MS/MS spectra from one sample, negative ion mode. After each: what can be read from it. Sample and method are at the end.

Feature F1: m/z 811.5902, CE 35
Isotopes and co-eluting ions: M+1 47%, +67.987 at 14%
125.0962 [19] <C8H13O->
158.9746 [3]
187.0963 [10] <C9H15O4->
255.2313 [22] <C16H31O2->
261.1328 [6] <C12H21O6->
281.2475 [3] <C18H33O2->
329.2312 [11] <C18H33O5->
499.3632 [4] <C28H51O7->
573.3624 [6] <C30H53O10->
811.5898 [100] <C46H83O11- precursor>
Which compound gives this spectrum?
Ion C46H83O11-, likely [M-H]- of C46H84O11; structure open. RT = 2.9 min

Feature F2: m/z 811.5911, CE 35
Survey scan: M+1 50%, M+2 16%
125.0964 [19] <C8H13O->
171.1018 [3] <C9H15O3->
187.0964 [11] <C9H15O4->
243.1223 [4] <C12H19O5->
255.2315 [19] <C16H31O2->
261.1329 [5] <C12H21O6->
329.2317 [10] <C18H33O5->
499.3617 [5] <C28H51O7->
573.3620 [5] <C30H53O10->
811.5906 [100] <C46H83O11- precursor>
Identity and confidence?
Ion C46H83O11-, likely [M-H]- of C46H84O11; structure open. RT = 2.9 min

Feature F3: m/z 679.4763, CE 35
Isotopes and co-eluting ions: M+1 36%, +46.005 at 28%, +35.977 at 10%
125.0965 [78] <C8H13O->
171.1017 [28] <C9H15O3->
187.0967 [44] <C9H15O4->
243.1223 [20] <C12H19O5->
255.2316 [25] <C16H31O2->
261.1328 [17] <C12H21O6->
281.2475 [56] <C18H33O2->
415.2309 [15] <C21H35O8->
525.3775 [48] <C30H53O7->
679.4769 [100] <C39H67O9- precursor>
Annotation?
Ion formula probably C39H67O9-. RT = 3.0 min

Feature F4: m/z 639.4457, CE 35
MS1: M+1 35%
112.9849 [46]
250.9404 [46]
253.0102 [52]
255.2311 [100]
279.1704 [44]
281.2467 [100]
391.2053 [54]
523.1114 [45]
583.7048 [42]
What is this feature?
Composition C36H63O9-; not identified further. A better scan would help confirm this. Some main peaks are unassigned, so the spectrum may be mixed. RT = 2.9 min

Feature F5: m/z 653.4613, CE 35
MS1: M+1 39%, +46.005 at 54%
125.0965 [100] <C8H13O->
171.1019 [44] <C9H15O3->
187.0962 [30] <C9H15O4->
243.1224 [23] <C12H19O5->
255.2317 [96] <C16H31O2->
415.2324 [33] <C21H35O8->
425.1012 [23]
499.3624 [78] <C28H51O7->
503.6872 [21]
653.4620 [94] <C37H65O9- precursor>
Best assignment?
Ion formula probably C37H65O9-. RT = 3.0 min

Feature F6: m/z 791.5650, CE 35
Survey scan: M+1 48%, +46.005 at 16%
125.0964 [27] <C8H13O->
187.0964 [14] <C9H15O4->
253.2159 [17] <C16H29O2->
255.2313 [14] <C16H31O2->
281.2468 [12] <C18H33O2->
499.3615 [15] <C28H51O7->
549.0275 [8]
555.3531 [8] <C30H51O9->
773.5573 [10] <C46H77O9->
791.5646 [100] <C46H79O10- precursor>
What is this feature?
Ion formula probably C46H79O10-. RT = 3.0 min

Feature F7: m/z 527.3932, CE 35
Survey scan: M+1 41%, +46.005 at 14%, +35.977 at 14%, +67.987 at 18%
125.0965 [73] <C8H13O->
186.9283 [19]
187.0964 [34] <C9H15O4->
243.1227 [21] <C12H19O5->
261.1331 [29] <C12H21O6->
283.2628 [87] <C18H35O2->
322.9024 [16]
391.2327 [100]
481.2817 [39]
527.3932 [85] <C30H55O7- precursor>
What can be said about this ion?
Composition C30H55O7-; not identified further. Likely class: Glycerolipids. RT = 2.9 min

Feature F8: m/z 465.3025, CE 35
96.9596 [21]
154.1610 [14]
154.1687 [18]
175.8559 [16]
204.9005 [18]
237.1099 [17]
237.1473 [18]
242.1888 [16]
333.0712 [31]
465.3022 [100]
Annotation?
Composition C27H45O4S-; not identified further. A better scan would help confirm this. RT = 2.9 min

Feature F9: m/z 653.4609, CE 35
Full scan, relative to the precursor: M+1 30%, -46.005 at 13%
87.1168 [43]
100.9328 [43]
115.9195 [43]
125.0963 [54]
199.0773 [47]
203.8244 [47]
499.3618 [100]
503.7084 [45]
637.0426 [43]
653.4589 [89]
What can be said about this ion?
Composition C37H65O9-; not identified further. A better scan would help confirm this. RT = 3.0 min

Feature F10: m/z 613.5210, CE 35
79.9169 [14]
112.9000 [14]
154.0418 [17]
220.7806 [16]
281.2474 [100] <C18H33O2->
310.9265 [16]
487.5772 [19]
What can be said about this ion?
Ion C40H69O4-, likely [M-H]- of C40H70O4; structure open. A better scan would help confirm this. The spectrum may be mixed. RT = 3.0 min.
Ranked candidates for C40H70O4 [M-H]-: 9-[(Z)-octadec-9-enoyl]oxydocosa-10,13,16-trienoic acid, CCCCCC=CCC=CCC=CC(CCCCCCCC(=O)O)OC(=O)CCCCCCCC=CCCCCCCCC 27%; 4-octadec-9-enoyloxybut-2-ynyl octadec-9-enoate, CCCCCCCCC=CCCCCCCCC(=O)OCC#CCOC(=O)CCCCCCCC=CCCCCCCCC 5%; CCCCCC=CCC=CCC=CCC=CCCCCCC(=O)OC(CCCCCCCCC)CCCCCCCC(=O)O 4%; not listed 64%

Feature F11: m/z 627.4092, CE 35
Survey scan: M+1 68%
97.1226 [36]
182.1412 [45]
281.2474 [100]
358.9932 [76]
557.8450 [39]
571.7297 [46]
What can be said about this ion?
Composition C34H59O10-; not identified further. A better scan would help confirm this. Some main peaks are unassigned, so the spectrum may be mixed. RT = 3.0 min

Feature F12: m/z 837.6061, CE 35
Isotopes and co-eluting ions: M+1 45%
125.0963 [11] <C8H13O->
187.0962 [6] <C9H15O4->
213.1726 [3]
255.2310 [7] <C16H31O2->
281.2471 [11] <C18H33O2->
329.2312 [5] <C18H33O5->
434.0893 [3]
477.1576 [3]
573.3627 [4] <C30H53O10->
837.6057 [100] <C48H85O11- precursor>
Best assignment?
Ion C48H85O11-, likely [M-H]- of C48H86O11; structure open. RT = 3.0 min

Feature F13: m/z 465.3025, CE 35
96.9594 [23] <HO4S->
102.0378 [1]
116.9018 [1]
147.1597 [1]
249.2135 [1]
260.8720 [2]
281.2469 [2] <C18H33O2->
328.8617 [1]
363.9034 [1]
465.3023 [100] <C27H45O4S- precursor>
Which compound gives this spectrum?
Tentatively cholesterol sulfate, CC(C)CCCC(C)C1CCC2C3CC=C4CC(OS(=O)(=O)O)CCC4(C)C3CCC12C (C27H46O4S, [M-H]-). RT = 2.9 min.
Ranked candidates for C27H46O4S [M-H]-: cholesterol sulfate, CC(C)CCCC(C)C1CCC2C3CC=C4CC(OS(=O)(=O)O)CCC4(C)C3CCC12C 56%; not listed 44%

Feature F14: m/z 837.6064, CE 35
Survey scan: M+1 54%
93.0697 [2] <C7H9->
125.0963 [15] <C8H13O->
171.1017 [3] <C9H15O3->
187.0964 [10] <C9H15O4->
255.2314 [6] <C16H31O2->
261.1328 [4] <C12H21O6->
281.2469 [12] <C18H33O2->
329.2310 [8] <C18H33O5->
573.3608 [4] <C30H53O10->
837.6058 [100] <C48H85O11- precursor>
Identity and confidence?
Ion C48H85O11-, likely [M-H]- of C48H86O11; structure open. RT = 3.0 min

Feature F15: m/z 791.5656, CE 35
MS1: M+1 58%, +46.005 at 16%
125.0964 [31] <C8H13O->
187.0965 [16] <C9H15O4->
253.2162 [13] <C16H29O2->
255.2315 [16] <C16H31O2->
261.1327 [11] <C12H21O6->
311.2198 [7] <C18H31O4->
497.3467 [7] <C28H49O7->
499.3644 [8] <C28H51O7->
553.3349 [10] <C30H49O9->
791.5641 [100] <C46H79O10- precursor>
What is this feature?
Ion formula probably C46H79O10-. RT = 3.1 min

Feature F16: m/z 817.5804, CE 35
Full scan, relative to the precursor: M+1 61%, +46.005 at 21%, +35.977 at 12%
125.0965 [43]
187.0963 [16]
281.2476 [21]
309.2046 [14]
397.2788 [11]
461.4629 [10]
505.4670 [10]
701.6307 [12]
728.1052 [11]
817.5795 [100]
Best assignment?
Ion formula probably C48H81O10-. This spectrum alone may not be enough to confirm it. RT = 3.1 min

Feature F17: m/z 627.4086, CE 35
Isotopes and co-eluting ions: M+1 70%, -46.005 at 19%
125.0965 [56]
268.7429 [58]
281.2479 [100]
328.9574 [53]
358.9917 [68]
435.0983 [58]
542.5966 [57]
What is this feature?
Composition C34H59O10-; not identified further. A better scan would help confirm this. Some main peaks are unassigned, so the spectrum may be mixed. RT = 3.0 min

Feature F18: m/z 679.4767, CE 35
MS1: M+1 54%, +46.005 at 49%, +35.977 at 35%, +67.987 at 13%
125.0966 [31] <C8H13O->
150.1005 [16]
187.0964 [17] <C9H15O4->
281.2476 [22] <C18H33O2->
299.1001 [16]
525.3808 [27] <C30H53O7->
586.7278 [18]
679.4780 [100] <C39H67O9- precursor>
Best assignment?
Ion formula probably C39H67O9-. RT = 3.1 min

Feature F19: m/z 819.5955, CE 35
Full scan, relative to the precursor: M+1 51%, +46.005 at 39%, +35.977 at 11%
125.0963 [19] <C8H13O->
187.0967 [10] <C9H15O4->
281.2470 [15] <C18H33O2->
295.2264 [4] <C18H31O3->
297.2414 [8] <C18H33O3->
311.2200 [6] <C18H31O4->
525.3781 [7] <C30H53O7->
541.3718 [6] <C30H53O8->
555.3511 [5] <C30H51O9->
819.5943 [100] <C48H83O10- precursor>
What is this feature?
Ion formula probably C48H83O10-. RT = 3.0 min

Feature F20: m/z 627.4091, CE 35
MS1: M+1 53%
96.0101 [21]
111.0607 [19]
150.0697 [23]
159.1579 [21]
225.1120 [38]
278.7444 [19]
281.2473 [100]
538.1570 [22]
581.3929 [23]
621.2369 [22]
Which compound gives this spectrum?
Composition C34H59O10-; not identified further. A better scan would help confirm this. RT = 2.9 min

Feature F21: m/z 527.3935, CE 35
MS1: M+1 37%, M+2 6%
125.0964 [78] <C8H13O->
187.0964 [50] <C9H15O4->
243.1223 [19] <C12H19O5->
254.9165 [8]
261.1327 [23] <C12H21O6->
280.1932 [5]
283.2628 [100] <C18H35O2->
391.2325 [29]
481.2822 [15]
527.3933 [88] <C30H55O7- precursor>
Annotation?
Ion formula probably C30H55O7-. RT = 3.0 min

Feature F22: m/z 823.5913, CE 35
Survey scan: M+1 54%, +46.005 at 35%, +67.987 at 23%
111.0812 [5] <C7H11O->
125.0965 [10] <C8H13O->
155.1070 [12] <C9H15O2->
197.9104 [6]
253.7137 [5]
255.2311 [18] <C16H31O2->
281.2469 [14] <C18H33O2->
443.4027 [6]
805.5596 [13]
823.5912 [100] <C47H83O11- precursor>
Best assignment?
Ion C47H83O11-, likely [M-H]- of C47H84O11; structure open. A better scan would help confirm this. RT = 2.9 min

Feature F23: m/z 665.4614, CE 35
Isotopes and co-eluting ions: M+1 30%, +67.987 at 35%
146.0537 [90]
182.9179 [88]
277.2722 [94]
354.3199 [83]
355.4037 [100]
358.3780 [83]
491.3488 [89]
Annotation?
Ion formula probably C38H65O9-. A better scan would help confirm this. Some main peaks are unassigned, so the spectrum may be mixed. RT = 3.0 min

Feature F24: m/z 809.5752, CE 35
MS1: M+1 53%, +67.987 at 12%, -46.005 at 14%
125.0964 [27] <C8H13O->
187.0968 [15] <C9H15O4->
255.2314 [45] <C16H31O2->
261.1336 [12] <C12H21O6->
277.7355 [8]
286.9498 [8]
348.8718 [8]
499.3618 [23] <C28H51O7->
791.5621 [19] <C46H79O10->
809.5778 [100] <C46H81O11- precursor>
What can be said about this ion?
Ion formula probably C46H81O11-. Another ion of the same compound would help confirm this. RT = 3.1 min

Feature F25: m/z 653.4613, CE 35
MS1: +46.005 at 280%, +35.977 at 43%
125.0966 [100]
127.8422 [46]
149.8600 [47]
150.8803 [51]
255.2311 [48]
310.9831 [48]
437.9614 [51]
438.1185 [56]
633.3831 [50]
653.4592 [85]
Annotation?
Composition C37H65O9-; not identified further. A better scan would help confirm this. Some main peaks are unassigned, so the spectrum may be mixed. RT = 3.1 min

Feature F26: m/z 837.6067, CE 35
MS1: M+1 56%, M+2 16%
125.0962 [17] <C8H13O->
171.1015 [3] <C9H15O3->
187.0963 [10] <C9H15O4->
243.1222 [2] <C12H19O5->
261.1328 [3] <C12H21O6->
281.2468 [18] <C18H33O2->
329.2316 [9] <C18H33O5->
525.3776 [6] <C30H53O7->
573.3622 [5] <C30H53O10->
837.6061 [100] <C48H85O11- precursor>
Annotation?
Ion C48H85O11-, likely [M-H]- of C48H86O11; structure open. RT = 2.9 min

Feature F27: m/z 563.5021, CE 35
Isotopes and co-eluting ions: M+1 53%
80.0175 [5]
117.9047 [5]
237.7837 [6]
281.2473 [100] <C18H33O2->
365.2236 [6]
Best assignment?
Ion formula probably C36H67O4-. RT = 2.9 min

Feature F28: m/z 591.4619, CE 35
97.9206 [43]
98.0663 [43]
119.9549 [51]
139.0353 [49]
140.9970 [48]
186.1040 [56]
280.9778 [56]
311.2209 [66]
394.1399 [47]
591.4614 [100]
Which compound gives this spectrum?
Ion formula probably C36H63O6-. A better scan would help confirm this. Some main peaks are unassigned, so the spectrum may be mixed. RT = 3.1 min

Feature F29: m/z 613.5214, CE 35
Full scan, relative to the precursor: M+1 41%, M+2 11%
76.1068 [5]
108.8866 [5]
164.8592 [5]
172.0598 [6]
231.1233 [8]
281.2473 [100] <C18H33O2->
310.7290 [5]
388.8955 [5]
458.9868 [5]
481.3000 [5]
Identity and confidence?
Ion formula probably C40H69O4-. A better scan would help confirm this. RT = 2.9 min

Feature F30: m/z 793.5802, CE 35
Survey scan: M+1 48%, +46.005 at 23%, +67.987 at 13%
125.0963 [16] <C8H13O->
187.0966 [7] <C9H15O4->
243.1225 [5] <C12H19O5->
255.2315 [17] <C16H31O2->
261.1330 [8] <C12H21O6->
281.2480 [5] <C18H33O2->
311.2214 [9] <C18H31O4->
430.9055 [3]
555.3481 [5] <C30H51O9->
793.5803 [100] <C46H81O10- precursor>
Annotation?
Ion formula probably C46H81O10-. RT = 3.0 min

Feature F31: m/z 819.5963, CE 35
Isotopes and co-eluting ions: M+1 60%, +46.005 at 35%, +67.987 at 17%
125.0964 [25] <C8H13O->
187.0966 [9] <C9H15O4->
281.2468 [24] <C18H33O2->
295.2271 [4] <C18H31O3->
311.2207 [10] <C18H31O4->
417.7881 [5]
447.2035 [5] <C24H31O8->
555.3513 [7] <C30H51O9->
572.5981 [5]
819.5939 [100] <C48H83O10- precursor>
Annotation?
Ion formula probably C48H83O10-. RT = 3.1 min

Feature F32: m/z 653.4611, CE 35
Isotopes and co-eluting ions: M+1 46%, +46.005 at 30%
97.0655 [10] <C6H9O->
125.0965 [100] <C8H13O->
171.1018 [32] <C9H15O3->
187.0966 [42] <C9H15O4->
243.1227 [14] <C12H19O5->
255.2318 [79] <C16H31O2->
261.1333 [13] <C12H21O6->
415.2323 [22] <C21H35O8->
499.3622 [69] <C28H51O7->
653.4614 [84] <C37H65O9- precursor>
What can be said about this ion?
Ion formula probably C37H65O9-. RT = 2.9 min

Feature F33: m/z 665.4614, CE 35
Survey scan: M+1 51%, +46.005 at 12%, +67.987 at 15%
111.0809 [71] <C7H11O->
125.0965 [58] <C8H13O->
255.2306 [29] <C16H31O2->
281.2474 [100] <C18H33O2->
326.7699 [27]
401.2183 [36] <C20H33O8->
525.3800 [49] <C30H53O7->
557.5674 [26]
619.4988 [27]
665.4617 [100] <C38H65O9- precursor>
Annotation?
Ion formula probably C38H65O9-. RT = 2.9 min

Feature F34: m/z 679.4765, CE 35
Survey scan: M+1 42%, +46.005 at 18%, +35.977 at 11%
125.0965 [100] <C8H13O->
171.1018 [38] <C9H15O3->
187.0969 [35] <C9H15O4->
243.1226 [20] <C12H19O5->
255.2316 [17] <C16H31O2->
261.1336 [20] <C12H21O6->
281.2472 [68] <C18H33O2->
415.2322 [28] <C21H35O8->
525.3782 [71] <C30H53O7->
679.4773 [97] <C39H67O9- precursor>
What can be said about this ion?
Ion formula probably C39H67O9-. RT = 3.0 min

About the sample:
Organism or sample type: Homo sapiens
Mass spectrometer: Obitrap ID-X Tribrid
Study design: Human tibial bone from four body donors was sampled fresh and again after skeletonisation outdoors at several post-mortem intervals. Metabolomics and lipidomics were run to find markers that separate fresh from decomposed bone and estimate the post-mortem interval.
Run details: clinical group: deceased body donor; time: 2-10 days (fresh, pre-placement); material: tibial bone; decomposition stage: Fresh; method: HILIC, negative ESI, metabolomics
Study: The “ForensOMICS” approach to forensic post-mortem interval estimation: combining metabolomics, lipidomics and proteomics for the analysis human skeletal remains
